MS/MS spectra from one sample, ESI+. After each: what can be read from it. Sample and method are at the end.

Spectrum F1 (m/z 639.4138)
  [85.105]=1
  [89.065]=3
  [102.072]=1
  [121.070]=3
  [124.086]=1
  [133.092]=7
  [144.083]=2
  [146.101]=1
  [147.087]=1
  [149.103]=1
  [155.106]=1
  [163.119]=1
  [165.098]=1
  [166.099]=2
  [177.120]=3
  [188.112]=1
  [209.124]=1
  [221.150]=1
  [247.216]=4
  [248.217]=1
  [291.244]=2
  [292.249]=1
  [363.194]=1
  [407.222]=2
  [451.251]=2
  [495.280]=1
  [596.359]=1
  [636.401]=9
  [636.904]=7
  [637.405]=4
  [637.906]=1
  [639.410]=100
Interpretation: Ion formula probably C33H60NaO10+. This scan alone may not settle the call. RT 7.0 min.

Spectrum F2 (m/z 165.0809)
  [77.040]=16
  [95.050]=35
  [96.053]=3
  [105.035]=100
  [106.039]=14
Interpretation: Ion formula probably C10H11O2+. What was isolated is the M+2 isotope of that ion. RT 6.8 min.

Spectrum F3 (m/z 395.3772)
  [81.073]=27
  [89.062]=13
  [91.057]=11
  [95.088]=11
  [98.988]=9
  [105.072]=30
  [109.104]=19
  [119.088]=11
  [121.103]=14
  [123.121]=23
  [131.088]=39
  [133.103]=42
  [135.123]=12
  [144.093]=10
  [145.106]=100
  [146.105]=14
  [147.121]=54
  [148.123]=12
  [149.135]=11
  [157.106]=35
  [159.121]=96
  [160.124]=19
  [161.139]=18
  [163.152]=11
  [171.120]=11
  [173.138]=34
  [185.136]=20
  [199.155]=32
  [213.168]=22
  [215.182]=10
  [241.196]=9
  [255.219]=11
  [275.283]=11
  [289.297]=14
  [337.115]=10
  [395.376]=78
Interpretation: By mass alone: 161.139 C6H17N4O+, 121.103 C9H13+. RT 7.8 min.

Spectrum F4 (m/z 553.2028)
  [89.060]=1 C4H9O2+
  [105.034]=5 C7H5O+
  [133.085]=2 C6H13O3+
  [149.059]=23 C9H9O2+
  [150.064]=3
  [155.105]=1
  [163.075]=3 C10H11O2+
  [193.085]=2
  [233.079]=2
  [333.042]=1
  [333.095]=19
  [334.094]=5
  [362.129]=2
  [388.309]=1
  [431.168]=18
  [432.172]=3
  [475.268]=2
  [550.318]=1
  [551.321]=2
  [553.204]=100 C28H34NaO10+ (precursor)
Interpretation: Ion formula probably C28H34NaO10+. This scan alone may not settle the call. RT 6.8 min.

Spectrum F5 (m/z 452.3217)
  [89.061]=10 C4H9O2+
  [105.035]=8 C7H5O+
  [107.071]=10 C4H11O3+
  [111.044]=17 C6H7O2+
  [127.075]=5 C7H11O2+
  [145.098]=6
  [145.123]=27 C8H17O2+
  [149.059]=11 C9H9O2+
  [150.061]=6
  [155.071]=100 C8H11O3+
  [156.072]=14
  [157.087]=26 C8H13O3+
  [163.029]=7
  [163.132]=53 C8H19O3+
  [164.079]=6
  [173.082]=33 C8H13O4+
  [215.024]=6
  [217.110]=15
  [255.156]=12
  [261.132]=6
  [273.166]=5
  [275.189]=6
  [285.060]=5
  [295.072]=15
  [317.193]=27
  [318.199]=7
  [331.152]=6
  [332.152]=6
  [348.115]=5
  [450.250]=5
Interpretation: Tentatively Bis[2-(2-butoxyethoxy)ethyl] hexandioate, CCCCOCCOCCOC(=O)CCCCC(=O)OCCOCCOCCCC (C22H42O8, [M+NH4]+). RT 6.6 min.
Ranked candidates for C22H42O8 [M+NH4]+: 0.66 Bis[2-(2-butoxyethoxy)ethyl] hexandioate, CCCCOCCOCCOC(=O)CCCCC(=O)OCCOCCOCCCC; 0.05 bis[2-[2-(2-methylpropoxy)ethoxy]ethyl] hexanedioate, CC(C)COCCOCCOC(=O)CCCCC(=O)OCCOCCOCC(C)C; 0.29 none of these

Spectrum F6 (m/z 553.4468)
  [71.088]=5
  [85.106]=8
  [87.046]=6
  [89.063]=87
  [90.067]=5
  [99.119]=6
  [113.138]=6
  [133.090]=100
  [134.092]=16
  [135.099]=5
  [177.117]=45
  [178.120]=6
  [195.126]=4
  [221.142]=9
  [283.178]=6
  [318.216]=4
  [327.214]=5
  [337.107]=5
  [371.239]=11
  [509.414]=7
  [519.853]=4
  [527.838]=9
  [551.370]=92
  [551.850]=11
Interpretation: Ion formula probably C28H61N2O8+. Another ion of the same compound would help confirm this. RT 7.3 min.

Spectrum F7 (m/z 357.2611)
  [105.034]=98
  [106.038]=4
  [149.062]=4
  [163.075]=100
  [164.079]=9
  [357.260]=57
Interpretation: No confident match or formula. RT 6.6 min.

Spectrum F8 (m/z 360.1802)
  [105.034]=90 C7H5O+
  [106.037]=6
  [163.075]=100 C10H11O2+
  [164.079]=10
  [179.001]=5
  [197.012]=8
  [215.022]=14
Interpretation: Tentatively Di(propylene glycol) dibenzoate, CC(COCC(C)OC(=O)c1ccccc1)OC(=O)c1ccccc1 (C20H22O5, [M+NH4]+). Likely class: Benzene and substituted derivatives. RT 6.7 min.
Ranked candidates for C20H22O5 [M+NH4]+: 0.62 Di(propylene glycol) dibenzoate, CC(COCC(C)OC(=O)c1ccccc1)OC(=O)c1ccccc1; 0.14 2-(2-benzoyloxypropoxy)propyl benzoate, CC(COC(=O)c1ccccc1)OCC(C)OC(=O)c1ccccc1; 0.06 2-(1-benzoyloxypropan-2-yloxy)propyl benzoate, CC(COC(=O)c1ccccc1)OC(C)COC(=O)c1ccccc1; 0.04 3-(3-benzoyloxypropoxy)propyl benzoate, O=C(OCCCOCCCOC(=O)c1ccccc1)c1ccccc1; 0.14 none of these

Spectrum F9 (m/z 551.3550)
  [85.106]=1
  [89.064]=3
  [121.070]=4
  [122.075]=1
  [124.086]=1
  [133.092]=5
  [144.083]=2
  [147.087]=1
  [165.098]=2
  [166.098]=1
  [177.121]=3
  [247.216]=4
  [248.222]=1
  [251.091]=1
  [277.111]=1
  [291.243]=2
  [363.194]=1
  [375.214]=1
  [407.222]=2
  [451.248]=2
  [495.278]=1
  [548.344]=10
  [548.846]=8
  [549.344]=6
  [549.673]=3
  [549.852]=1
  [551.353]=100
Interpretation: Ion formula probably C29H52NaO8+. Another ion of the same compound would help confirm this. RT 7.0 min.

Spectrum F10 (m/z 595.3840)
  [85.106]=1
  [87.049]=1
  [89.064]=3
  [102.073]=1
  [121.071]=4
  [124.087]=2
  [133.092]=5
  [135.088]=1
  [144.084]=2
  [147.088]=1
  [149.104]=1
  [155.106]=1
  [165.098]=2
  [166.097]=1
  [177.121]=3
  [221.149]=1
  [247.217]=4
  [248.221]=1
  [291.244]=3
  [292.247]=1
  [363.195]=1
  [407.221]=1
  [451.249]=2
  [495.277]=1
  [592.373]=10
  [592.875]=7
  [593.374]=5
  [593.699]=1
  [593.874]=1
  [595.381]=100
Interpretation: Ion formula probably C31H56NaO9+. This scan alone may not settle the call. RT 7.0 min.

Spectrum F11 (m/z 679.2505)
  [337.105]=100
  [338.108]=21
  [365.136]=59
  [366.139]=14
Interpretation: Ion C38H40NaO10+, likely [2M+Na]+ of C19H20O5; structure open. Another ion of the same compound would help confirm this. RT 6.6 min.

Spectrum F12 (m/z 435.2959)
  [89.060]=7 C4H9O2+
  [101.096]=5 C6H13O+
  [105.034]=10 C7H5O+
  [111.045]=12 C6H7O2+
  [129.055]=5 C6H9O3+
  [145.118]=6
  [155.069]=100 C8H11O3+
  [157.087]=20 C8H13O3+
  [159.076]=5
  [163.078]=6
  [163.132]=16 C8H19O3+
  [173.079]=15 C8H13O4+
  [217.109]=15 C10H17O5+
  [255.163]=4
  [261.130]=7
  [317.195]=8 C16H29O6+
  [355.275]=11
  [433.307]=11
Interpretation: [M+H]+ of C22H42O8; a weak lead is Bis[2-(2-butoxyethoxy)ethyl] hexandioate, CCCCOCCOCCOC(=O)CCCCC(=O)OCCOCCOCCCC or something close to it. Another ion of the same compound would help confirm this. RT 6.6 min.

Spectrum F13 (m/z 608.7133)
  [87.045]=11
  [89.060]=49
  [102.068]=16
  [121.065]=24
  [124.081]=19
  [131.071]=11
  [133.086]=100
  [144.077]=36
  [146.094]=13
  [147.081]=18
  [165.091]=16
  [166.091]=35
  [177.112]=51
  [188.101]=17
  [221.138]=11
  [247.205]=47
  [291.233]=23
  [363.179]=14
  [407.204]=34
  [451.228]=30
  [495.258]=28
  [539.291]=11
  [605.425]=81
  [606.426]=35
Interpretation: By mass alone: 89.060 C4H9O2+, 87.045 C4H7O2+. RT 6.9 min.

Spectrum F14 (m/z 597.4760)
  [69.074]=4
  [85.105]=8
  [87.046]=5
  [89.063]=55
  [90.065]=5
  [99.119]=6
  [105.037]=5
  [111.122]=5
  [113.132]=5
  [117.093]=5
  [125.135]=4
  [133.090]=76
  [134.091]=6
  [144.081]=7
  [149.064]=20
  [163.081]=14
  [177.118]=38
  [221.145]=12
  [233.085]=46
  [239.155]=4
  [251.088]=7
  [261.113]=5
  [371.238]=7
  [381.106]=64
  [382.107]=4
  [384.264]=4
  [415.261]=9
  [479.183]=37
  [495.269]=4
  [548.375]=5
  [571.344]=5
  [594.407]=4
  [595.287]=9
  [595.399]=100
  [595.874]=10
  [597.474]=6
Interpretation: By mass alone: 113.132 C8H17+, 87.046 C4H7O2+. RT 7.3 min.

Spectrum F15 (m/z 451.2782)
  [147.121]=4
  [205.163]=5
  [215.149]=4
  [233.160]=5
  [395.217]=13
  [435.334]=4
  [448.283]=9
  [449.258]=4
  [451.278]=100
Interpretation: Ion formula probably C27H40NaO4+. Another ion of the same compound would help confirm this. RT 7.8 min.

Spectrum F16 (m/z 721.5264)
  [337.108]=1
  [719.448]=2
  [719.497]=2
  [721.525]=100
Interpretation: Ion formula probably C40H74NaO9+. Another ion of the same compound would help confirm this. RT 7.9 min.

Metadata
Organism or sample type: Homo sapiens
Instrument: maXis
Study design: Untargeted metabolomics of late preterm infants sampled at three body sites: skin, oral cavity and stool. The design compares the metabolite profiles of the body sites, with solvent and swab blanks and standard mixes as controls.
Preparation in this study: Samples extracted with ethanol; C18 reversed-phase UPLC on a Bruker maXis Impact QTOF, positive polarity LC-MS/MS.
Material: skin swab
Clinical group: healthy late preterm infant
Method: C18 RP-UPLC maXis Impact positive mode
Accession: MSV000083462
